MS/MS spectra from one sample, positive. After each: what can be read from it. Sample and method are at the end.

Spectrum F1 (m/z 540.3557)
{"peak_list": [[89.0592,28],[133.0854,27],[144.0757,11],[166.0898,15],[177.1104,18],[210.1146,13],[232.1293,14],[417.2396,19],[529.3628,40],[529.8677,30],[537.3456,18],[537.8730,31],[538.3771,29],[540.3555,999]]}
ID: Fragments with one fitting formula: 144.0757 C5H10N3O2+, 89.0592 C4H9O2+. Often a marker: 89.0592 (polyethylene glycol unit); isomers are possible. Observed at 7.5 min.

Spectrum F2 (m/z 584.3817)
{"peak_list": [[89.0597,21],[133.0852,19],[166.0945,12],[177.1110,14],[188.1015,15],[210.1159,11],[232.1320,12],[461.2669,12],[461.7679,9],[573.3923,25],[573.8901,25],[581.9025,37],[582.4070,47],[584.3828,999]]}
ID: Fragments with one fitting formula: 89.0597 C4H9O2+. Often a marker: 89.0597 (polyethylene glycol unit); isomers are possible. Observed at 7.5 min.

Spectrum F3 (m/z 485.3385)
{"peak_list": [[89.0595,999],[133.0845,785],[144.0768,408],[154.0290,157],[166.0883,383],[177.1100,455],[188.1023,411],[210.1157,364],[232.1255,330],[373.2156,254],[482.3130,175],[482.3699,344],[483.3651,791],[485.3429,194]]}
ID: Fragments with one fitting formula: 89.0595 C4H9O2+. Often a marker: 89.0595 (polyethylene glycol unit); isomers are possible. Observed at 7.5 min.

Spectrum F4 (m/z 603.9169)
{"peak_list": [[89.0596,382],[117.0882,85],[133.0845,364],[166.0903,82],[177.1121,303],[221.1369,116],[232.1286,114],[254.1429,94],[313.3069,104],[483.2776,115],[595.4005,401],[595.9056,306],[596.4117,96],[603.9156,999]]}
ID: Fragments with one fitting formula: 89.0596 C4H9O2+. Often a marker: 89.0596 (polyethylene glycol unit); isomers are possible. Observed at 7.4 min.

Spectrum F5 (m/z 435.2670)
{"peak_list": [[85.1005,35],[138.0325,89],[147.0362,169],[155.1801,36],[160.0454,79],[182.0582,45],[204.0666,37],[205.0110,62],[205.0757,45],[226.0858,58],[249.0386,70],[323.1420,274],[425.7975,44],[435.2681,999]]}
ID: Fragments with one fitting formula: 85.1005 C6H13+. Observed at 7.6 min.

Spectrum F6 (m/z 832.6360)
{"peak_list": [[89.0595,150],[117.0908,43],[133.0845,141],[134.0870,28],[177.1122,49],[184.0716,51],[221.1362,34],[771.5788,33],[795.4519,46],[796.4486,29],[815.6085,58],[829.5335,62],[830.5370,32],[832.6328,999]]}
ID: Neutral losses: NH3 to 815.6085. Fragments with one fitting formula: 117.0908 C6H13O2+, 89.0595 C4H9O2+. Often a marker: 89.0595 (polyethylene glycol unit); isomers are possible. Observed at 7.6 min.

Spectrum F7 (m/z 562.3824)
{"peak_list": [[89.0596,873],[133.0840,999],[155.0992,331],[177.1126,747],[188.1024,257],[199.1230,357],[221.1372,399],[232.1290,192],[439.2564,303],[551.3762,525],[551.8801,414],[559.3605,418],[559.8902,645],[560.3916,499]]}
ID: Fragments with one fitting formula: 89.0596 C4H9O2+. Often a marker: 89.0596 (polyethylene glycol unit); isomers are possible. Observed at 7.5 min.

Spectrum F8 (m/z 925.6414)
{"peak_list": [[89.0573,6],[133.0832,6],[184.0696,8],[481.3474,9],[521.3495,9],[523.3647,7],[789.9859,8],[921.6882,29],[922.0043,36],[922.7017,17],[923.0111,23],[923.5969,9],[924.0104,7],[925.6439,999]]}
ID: Best ion formula, uncertain: C46H94NaO16+. This ion alone may not settle the call. Observed at 7.6 min.

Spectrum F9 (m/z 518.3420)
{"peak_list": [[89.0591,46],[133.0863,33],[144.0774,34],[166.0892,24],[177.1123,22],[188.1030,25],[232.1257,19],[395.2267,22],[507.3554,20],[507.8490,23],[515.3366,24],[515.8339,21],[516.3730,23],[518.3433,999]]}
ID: Fragments with one fitting formula: 133.0863 C6H13O3+, 89.0591 C4H9O2+. Often a marker: 133.0863 (polyethylene glycol unit), 89.0591 (polyethylene glycol unit); isomers are possible. Observed at 7.5 min.

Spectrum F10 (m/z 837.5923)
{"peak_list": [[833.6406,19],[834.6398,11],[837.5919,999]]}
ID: Best ion formula, uncertain: C42H86NaO14+. This ion alone may not settle the call. Observed at 7.6 min.

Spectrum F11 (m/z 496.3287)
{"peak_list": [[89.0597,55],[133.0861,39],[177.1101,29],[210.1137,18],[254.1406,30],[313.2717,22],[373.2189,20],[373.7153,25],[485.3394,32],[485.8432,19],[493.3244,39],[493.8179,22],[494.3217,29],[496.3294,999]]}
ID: Fragments with one fitting formula: 133.0861 C6H13O3+, 89.0597 C4H9O2+. Often a marker: 133.0861 (polyethylene glycol unit), 89.0597 (polyethylene glycol unit); isomers are possible. Observed at 7.5 min.

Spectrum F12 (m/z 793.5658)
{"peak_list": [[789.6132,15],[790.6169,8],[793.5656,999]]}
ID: Best ion formula, uncertain: C40H82NaO13+. This ion alone may not settle the call. Observed at 7.6 min.

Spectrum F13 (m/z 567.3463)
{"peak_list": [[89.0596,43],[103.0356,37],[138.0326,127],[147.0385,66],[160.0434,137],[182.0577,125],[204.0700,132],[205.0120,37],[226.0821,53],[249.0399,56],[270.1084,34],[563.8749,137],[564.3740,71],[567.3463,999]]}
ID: Fragments with one fitting formula: 89.0596 C4H9O2+. Often a marker: 89.0596 (polyethylene glycol unit); isomers are possible. Observed at 7.5 min.

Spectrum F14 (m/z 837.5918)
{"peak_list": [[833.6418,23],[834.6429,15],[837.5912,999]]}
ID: The ion is C42H86NaO14+. This ion alone may not settle the call. Observed at 7.6 min.

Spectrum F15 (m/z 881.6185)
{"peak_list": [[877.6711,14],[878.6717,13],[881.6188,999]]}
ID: The ion is C44H90NaO15+. This ion alone may not settle the call. Observed at 7.6 min.

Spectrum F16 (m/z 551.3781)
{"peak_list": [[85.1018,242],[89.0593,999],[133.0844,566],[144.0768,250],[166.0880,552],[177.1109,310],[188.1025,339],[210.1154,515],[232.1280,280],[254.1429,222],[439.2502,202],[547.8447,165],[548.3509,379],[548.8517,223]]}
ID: Fragments with one fitting formula: 89.0593 C4H9O2+, 85.1018 C6H13+. Often a marker: 89.0593 (polyethylene glycol unit); isomers are possible. Observed at 7.5 min.

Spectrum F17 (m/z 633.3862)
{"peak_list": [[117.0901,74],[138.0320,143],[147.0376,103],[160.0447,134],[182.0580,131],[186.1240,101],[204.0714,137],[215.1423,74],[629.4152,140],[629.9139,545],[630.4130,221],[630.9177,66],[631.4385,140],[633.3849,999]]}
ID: Unknown. Observed at 7.4 min.

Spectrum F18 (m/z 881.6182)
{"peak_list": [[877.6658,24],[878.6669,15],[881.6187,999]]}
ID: The ion is C44H90NaO15+. This ion alone may not settle the call. Observed at 7.6 min.

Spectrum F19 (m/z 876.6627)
{"peak_list": [[85.1006,28,"C6H13+"],[89.0596,111,"C4H9O2+"],[133.0853,129,"C6H13O3+"],[134.0880,20],[177.1114,91,"C8H17O4+"],[357.3343,20,"C22H45O3+"],[839.4760,39],[859.6353,77,"C44H91O15+ loss of NH3"],[860.6462,28],[873.5571,46],[873.6093,44],[874.5457,22],[874.6018,24],[876.6638,999,"C44H94NO15+ (precursor)"]]}
ID: Tentatively CCCCCCCCCCCCCCCCOCCOCCOCCOCCOCCOCCOCCOCCOCCOCCOCCOCCOCCOCCO or a related isomer (C44H90O15, [M+NH4]+). Observed at 7.6 min.
Candidates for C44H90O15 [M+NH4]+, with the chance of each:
  CCCCCCCCCCCCCCCCOCCOCCOCCOCCOCCOCCOCCOCCOCCOCCOCCOCCOCCOCCO (33%)
  something else (67%)

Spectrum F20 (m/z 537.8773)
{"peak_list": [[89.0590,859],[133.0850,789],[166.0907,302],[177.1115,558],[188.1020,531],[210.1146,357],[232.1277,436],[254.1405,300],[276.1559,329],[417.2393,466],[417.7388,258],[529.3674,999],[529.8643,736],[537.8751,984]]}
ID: Fragments with one fitting formula: 89.0590 C4H9O2+. Often a marker: 89.0590 (polyethylene glycol unit); isomers are possible. Observed at 7.5 min.

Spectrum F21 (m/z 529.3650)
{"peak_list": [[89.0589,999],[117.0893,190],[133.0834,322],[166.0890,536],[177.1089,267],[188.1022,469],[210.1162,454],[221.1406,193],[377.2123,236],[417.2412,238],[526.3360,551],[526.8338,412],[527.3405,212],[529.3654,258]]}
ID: Fragments with one fitting formula: 89.0589 C4H9O2+. Often a marker: 89.0589 (polyethylene glycol unit); isomers are possible. Observed at 7.5 min.

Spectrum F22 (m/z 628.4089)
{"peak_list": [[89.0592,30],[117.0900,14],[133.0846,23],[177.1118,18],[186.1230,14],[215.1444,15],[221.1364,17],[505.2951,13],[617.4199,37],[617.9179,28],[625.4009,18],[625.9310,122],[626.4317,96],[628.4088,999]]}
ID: Best ion formula, uncertain: C30H62NO10S+. This scan alone may not settle the call. Observed at 7.4 min.

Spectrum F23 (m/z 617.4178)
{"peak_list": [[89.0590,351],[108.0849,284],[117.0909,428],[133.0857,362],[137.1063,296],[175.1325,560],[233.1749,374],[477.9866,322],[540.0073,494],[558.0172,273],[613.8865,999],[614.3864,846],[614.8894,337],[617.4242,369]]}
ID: Fragments with one fitting formula: 133.0857 C6H13O3+, 117.0909 C6H13O2+, 89.0590 C4H9O2+. Often a marker: 133.0857 (polyethylene glycol unit), 89.0590 (polyethylene glycol unit); isomers are possible. Observed at 7.4 min.

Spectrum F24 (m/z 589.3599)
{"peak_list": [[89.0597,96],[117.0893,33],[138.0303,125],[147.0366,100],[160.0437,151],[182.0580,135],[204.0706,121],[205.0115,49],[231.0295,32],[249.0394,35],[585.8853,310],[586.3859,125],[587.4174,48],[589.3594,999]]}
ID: Fragments with one fitting formula: 89.0597 C4H9O2+. Often a marker: 89.0597 (polyethylene glycol unit); isomers are possible. Observed at 7.5 min.

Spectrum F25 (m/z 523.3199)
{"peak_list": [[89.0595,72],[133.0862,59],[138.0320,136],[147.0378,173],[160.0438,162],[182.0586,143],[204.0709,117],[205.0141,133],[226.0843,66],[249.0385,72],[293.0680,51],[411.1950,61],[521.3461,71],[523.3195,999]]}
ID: Fragments with one fitting formula: 133.0862 C6H13O3+, 89.0595 C4H9O2+. Often a marker: 133.0862 (polyethylene glycol unit), 89.0595 (polyethylene glycol unit); isomers are possible. Observed at 7.5 min.

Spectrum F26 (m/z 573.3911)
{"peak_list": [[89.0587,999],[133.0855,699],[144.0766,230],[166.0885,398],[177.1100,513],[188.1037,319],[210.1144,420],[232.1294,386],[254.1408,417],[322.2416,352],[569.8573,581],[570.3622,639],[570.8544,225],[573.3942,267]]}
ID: Fragments with one fitting formula: 144.0766 C5H10N3O2+, 133.0855 C6H13O3+. Often a marker: 133.0855 (polyethylene glycol unit); isomers are possible. Observed at 7.5 min.

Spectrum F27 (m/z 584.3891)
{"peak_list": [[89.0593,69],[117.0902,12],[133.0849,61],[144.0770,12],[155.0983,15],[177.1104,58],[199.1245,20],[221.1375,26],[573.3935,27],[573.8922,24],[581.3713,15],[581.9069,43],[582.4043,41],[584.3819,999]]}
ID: Fragments with one fitting formula: 89.0593 C4H9O2+. Often a marker: 89.0593 (polyethylene glycol unit); isomers are possible. Observed at 7.4 min.

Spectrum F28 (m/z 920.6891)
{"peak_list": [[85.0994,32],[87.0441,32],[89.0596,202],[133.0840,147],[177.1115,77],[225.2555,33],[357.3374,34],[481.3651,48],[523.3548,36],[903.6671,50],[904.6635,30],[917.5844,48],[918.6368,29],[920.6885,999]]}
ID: Best ion formula, uncertain: C46H98NO16+. Observed at 7.5 min.

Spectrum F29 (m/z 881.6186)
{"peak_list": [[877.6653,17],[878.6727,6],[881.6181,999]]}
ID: The ion is C44H90NaO15+. This ion alone may not settle the call. Observed at 7.6 min.
